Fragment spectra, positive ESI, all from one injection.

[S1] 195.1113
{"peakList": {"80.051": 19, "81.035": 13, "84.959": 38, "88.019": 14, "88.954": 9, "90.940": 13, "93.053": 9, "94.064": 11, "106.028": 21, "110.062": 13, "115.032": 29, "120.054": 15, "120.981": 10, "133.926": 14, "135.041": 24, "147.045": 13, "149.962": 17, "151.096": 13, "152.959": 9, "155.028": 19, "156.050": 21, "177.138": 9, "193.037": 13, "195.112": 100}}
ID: Ion formula C8H16N2NaO2+; adduct and structure open. This ion alone may not settle the call. Retention time: 91 s.

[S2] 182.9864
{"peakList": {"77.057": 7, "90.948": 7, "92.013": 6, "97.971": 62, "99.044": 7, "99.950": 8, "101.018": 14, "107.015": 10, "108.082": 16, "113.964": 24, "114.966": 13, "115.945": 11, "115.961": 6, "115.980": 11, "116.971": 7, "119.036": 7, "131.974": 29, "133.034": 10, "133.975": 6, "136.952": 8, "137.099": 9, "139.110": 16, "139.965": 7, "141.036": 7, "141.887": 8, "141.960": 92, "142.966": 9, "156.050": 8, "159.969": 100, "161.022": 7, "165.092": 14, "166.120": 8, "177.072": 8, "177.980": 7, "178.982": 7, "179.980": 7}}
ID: Reads as inorganic or metal-containing ion. A better scan would help confirm this. Estimated probability 0.76. Retention time: 92 s.

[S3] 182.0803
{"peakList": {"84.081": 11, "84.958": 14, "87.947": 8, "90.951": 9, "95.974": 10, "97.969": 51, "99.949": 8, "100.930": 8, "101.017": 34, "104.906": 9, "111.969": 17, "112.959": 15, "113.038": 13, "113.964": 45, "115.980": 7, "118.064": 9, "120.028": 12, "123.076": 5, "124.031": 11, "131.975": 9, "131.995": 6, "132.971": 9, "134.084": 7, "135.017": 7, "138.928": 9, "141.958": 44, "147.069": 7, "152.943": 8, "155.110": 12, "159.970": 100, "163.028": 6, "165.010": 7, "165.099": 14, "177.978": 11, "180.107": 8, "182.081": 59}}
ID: Reads as inorganic or metal-containing ion. A better scan would help confirm this. Estimated probability 0.78. Retention time: 92 s.

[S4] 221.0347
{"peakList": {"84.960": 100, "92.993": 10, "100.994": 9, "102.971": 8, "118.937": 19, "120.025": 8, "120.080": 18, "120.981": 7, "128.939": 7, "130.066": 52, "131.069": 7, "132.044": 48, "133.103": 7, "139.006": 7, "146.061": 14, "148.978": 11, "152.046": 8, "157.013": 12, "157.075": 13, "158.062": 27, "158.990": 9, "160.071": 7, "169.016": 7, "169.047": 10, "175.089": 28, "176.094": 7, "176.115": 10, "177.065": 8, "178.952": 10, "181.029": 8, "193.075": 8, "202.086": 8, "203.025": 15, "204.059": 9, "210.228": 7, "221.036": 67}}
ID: Unknown. Retention time: 92 s.

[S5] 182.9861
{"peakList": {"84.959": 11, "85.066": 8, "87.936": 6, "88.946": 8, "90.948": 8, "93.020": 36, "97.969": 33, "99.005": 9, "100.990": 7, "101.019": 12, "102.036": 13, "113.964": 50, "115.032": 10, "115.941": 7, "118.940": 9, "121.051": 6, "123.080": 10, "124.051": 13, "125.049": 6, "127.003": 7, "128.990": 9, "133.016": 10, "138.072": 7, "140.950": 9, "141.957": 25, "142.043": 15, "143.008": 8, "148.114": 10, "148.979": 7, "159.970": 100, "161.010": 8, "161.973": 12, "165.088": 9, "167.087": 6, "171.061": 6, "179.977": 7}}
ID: Reads as inorganic or metal-containing ion. A better scan would help confirm this. Estimated probability 0.78. Retention time: 93 s.

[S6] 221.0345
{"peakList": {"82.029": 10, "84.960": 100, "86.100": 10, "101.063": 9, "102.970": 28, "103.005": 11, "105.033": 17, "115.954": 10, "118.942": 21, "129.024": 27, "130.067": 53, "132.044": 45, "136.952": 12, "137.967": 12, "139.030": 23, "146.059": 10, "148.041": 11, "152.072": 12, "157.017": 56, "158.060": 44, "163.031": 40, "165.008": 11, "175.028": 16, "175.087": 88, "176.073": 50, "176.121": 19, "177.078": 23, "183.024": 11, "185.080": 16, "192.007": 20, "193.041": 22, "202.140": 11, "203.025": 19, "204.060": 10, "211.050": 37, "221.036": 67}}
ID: Mass differences fit H2O to 203.025. Small ions: 82.029 C4H4NO+. Retention time: 93 s.

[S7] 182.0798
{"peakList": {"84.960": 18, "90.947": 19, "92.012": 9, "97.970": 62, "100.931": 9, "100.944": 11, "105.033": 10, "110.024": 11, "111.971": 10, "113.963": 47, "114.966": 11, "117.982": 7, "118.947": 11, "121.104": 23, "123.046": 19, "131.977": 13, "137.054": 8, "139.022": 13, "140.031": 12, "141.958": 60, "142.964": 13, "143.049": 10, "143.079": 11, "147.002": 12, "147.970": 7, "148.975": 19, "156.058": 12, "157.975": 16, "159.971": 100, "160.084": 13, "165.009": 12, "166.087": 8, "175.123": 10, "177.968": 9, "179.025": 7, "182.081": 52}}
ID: Reads as inorganic or metal-containing ion. A better scan would help confirm this. Estimated probability 0.78. Retention time: 93 s.

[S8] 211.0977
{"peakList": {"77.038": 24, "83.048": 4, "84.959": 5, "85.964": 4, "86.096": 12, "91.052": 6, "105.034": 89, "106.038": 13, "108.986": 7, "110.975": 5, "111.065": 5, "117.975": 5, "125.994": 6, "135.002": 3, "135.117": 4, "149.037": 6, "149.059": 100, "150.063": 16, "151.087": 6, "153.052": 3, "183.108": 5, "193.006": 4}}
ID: Small ions: 151.087 C8H11N2O+, 77.038 C6H5+. Retention time: 94 s.

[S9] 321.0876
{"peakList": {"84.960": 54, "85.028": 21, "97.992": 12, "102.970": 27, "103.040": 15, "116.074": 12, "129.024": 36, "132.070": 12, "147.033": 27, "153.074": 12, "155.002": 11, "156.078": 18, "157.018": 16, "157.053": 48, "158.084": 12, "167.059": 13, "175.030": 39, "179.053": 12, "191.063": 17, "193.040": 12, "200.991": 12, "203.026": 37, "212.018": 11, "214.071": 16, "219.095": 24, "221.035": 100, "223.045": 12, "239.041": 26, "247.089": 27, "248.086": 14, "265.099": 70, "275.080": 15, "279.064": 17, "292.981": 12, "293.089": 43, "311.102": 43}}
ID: Mass differences fit C6H10O4 to 175.030. Small ions: 103.040 C4H7O3+, 85.028 C4H5O2+. Retention time: 94 s.

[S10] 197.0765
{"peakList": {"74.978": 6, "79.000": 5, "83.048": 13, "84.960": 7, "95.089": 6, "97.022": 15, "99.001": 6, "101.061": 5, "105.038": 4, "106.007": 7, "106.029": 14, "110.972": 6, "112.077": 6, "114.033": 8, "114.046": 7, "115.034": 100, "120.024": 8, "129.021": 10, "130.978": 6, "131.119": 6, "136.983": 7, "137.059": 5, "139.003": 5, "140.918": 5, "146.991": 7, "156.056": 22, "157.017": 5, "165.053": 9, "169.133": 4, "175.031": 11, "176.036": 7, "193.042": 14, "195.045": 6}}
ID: Small ions: 112.077 C6H10NO+. Retention time: 95 s.

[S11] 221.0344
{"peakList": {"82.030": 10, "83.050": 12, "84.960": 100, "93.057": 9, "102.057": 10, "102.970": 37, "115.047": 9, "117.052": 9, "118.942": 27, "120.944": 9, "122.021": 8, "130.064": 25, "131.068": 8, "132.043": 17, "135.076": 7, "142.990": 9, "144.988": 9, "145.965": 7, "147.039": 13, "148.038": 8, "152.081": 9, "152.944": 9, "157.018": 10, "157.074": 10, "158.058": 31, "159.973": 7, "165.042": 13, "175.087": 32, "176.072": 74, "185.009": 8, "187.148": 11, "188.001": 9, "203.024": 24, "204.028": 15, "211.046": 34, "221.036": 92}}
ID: Mass differences fit H2O to 203.024, CH2O2 + H2O to 157.018. Small ions: 83.050 C5H7O+, 82.030 C4H4NO+. Retention time: 95 s.

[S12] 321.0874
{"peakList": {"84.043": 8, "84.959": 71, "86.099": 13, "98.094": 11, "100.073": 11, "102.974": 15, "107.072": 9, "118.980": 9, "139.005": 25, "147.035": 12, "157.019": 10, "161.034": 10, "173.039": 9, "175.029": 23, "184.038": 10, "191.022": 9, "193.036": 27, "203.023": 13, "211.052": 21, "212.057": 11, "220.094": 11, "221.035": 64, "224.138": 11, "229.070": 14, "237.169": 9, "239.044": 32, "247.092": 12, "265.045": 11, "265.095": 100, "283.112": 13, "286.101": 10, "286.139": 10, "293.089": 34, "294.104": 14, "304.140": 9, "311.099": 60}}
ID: Mass differences fit C6H10O4 to 175.029. Retention time: 96 s.

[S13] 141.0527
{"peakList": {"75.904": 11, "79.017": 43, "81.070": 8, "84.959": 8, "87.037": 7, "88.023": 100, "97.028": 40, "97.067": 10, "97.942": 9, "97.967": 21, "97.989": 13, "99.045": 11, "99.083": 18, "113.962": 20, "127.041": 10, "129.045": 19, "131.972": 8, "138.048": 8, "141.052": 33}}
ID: Small ions: 99.045 C5H7O2+, 81.070 C6H9+. Retention time: 97 s.

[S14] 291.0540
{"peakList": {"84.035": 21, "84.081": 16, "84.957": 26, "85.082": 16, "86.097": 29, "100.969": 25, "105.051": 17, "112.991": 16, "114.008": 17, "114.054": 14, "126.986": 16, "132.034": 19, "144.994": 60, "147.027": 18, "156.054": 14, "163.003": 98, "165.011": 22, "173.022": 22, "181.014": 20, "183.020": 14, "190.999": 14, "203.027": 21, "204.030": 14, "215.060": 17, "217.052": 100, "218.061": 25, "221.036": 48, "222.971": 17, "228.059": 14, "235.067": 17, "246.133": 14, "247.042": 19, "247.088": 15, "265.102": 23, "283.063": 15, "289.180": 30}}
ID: Small ions: 86.097 C5H12N+, 84.081 C5H10N+. Possible markers: 86.097 (leucine or isoleucine immonium), 84.081 (lysine or pipecolate immonium). Retention time: 97 s.

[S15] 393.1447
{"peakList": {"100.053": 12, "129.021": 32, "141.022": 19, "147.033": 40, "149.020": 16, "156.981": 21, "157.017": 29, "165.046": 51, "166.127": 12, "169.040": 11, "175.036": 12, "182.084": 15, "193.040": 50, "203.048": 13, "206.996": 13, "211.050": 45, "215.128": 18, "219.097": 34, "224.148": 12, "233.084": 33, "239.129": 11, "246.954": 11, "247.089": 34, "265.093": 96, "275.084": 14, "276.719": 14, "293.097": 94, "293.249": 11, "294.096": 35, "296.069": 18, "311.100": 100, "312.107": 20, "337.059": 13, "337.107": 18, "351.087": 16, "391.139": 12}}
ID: Formula candidates: C20H20F3N2O3+ (89% of fragment height). Retention time: 97 s.

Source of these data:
Source: Homo sapiens
MS platform: maXis
Material: stool
Clinical group: rotavirus vaccine responder
Treatment: antibiotic use: <6 months
Extract: 90% ethanol
Cesarean delivery: No
Data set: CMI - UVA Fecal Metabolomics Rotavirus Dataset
